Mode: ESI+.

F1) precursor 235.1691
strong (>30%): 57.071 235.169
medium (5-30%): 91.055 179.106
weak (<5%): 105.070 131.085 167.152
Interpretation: [M+H]+ of C15H22O2; a weak lead is 3,5-Ditert-butyl-4-hydroxybenzaldehyde, CC(C)(C)c1cc(C=O)cc(C(C)(C)C)c1O or something close to it. RT 0.0 min.
Candidates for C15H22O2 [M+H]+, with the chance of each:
43% 3,5-Ditert-butyl-4-hydroxybenzaldehyde, CC(C)(C)c1cc(C=O)cc(C(C)(C)C)c1O
6% 3,5-Di-tert-butylsalicylaldehyde, CC(C)(C)c1cc(C=O)c(O)c(C(C)(C)C)c1
51% other
Annotated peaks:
235.169 precursor
179.106 C11H15O2+ (loss of C4H8)
91.055 C7H7+
57.071 C4H9+

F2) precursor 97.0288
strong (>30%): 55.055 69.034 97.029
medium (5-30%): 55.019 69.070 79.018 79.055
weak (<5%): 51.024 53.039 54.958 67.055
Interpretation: Likely formula C5H4O2 ([M+H]+, ion C5H5O2+). RT 0.1 min.

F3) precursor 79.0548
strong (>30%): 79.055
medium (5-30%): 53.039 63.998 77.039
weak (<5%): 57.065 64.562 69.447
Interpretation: Likely formula C6H8O ([M+H-H2O]+, ion C6H7+). A better scan would help confirm this. RT 0.1 min.
Candidates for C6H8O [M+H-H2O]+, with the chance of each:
26% 2,5-Dimethylfuran, Cc1ccc(C)o1
74% other
Annotated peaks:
79.055 precursor
53.039 C4H5+ (loss of C2H2)

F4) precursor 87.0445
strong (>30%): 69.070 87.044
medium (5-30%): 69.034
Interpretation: The ion is C4H7O2+. A better scan would help confirm this. RT 0.1 min.

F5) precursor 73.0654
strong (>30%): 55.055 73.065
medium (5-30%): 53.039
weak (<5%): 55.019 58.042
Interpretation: Likely formula C4H8O ([M+H]+, ion C4H9O+). Likely class: Organooxygen compounds. RT 0.0 min.
Candidates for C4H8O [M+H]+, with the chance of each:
47% Butanone, CCC(C)=O
11% 2-methylpropanal, CC(C)C=O
42% other
Annotated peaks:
73.065 precursor
55.055 C4H7+ (loss of H2O)

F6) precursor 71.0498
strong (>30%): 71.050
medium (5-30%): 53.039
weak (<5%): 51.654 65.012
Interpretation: Likely formula C4H6O ([M+H]+, ion C4H7O+). A better scan would help confirm this. RT 0.0 min.
Candidates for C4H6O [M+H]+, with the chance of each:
13% Methyl vinyl ketone, C=CC(C)=O
3% Methacrolein, C=C(C)C=O
3% Divinyl ether, C=COC=C
81% other
Annotated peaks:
71.050 precursor
53.039 C4H5+ (loss of H2O)

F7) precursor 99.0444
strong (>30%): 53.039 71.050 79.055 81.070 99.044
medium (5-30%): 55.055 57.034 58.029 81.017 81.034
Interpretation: Likely formula C5H6O2 ([M+H]+, ion C5H7O2+). RT 0.1 min.

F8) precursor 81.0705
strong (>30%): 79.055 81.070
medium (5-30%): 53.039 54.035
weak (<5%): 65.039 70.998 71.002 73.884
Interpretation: The ion is C6H9+. A better scan would help confirm this. RT 0.0 min.

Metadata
Instrument: Q Exactive Plus
Sample metadata: material: backyard soil; extract: methanol/dichloromethane/ethyl acetate/acetonitrile 1:1:1:1; state: OK; setting: city: McLoud; method: C18 reverse phase, positive mode, Q Exactive Plus
Data set: Universtiy of Oklahoma USA soils 2019
Repository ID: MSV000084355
